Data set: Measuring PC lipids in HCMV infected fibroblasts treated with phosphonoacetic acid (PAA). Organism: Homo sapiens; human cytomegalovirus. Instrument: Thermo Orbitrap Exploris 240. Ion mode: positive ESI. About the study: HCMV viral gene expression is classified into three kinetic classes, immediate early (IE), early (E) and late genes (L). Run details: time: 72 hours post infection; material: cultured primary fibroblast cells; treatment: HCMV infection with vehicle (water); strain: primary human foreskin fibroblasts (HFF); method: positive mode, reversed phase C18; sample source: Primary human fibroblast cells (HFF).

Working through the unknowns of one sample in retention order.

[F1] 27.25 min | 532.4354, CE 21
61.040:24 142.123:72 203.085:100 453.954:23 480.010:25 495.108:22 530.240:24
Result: Ranked ion formulas (unconfirmed): C33H58NO4+ (score 0.46, explains 43%).

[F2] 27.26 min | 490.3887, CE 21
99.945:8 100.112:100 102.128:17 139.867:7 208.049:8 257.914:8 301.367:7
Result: Best ion formula, uncertain: C30H52NO4+. (p = 0.70).
Fragment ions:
  m/z 102.128 C6H16N+
  m/z 100.112 C6H14N+

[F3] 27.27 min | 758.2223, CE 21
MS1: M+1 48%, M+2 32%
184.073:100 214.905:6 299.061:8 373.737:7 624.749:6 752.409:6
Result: Reads as siloxane background ion. This scan alone may not settle the call. (p = 0.93)
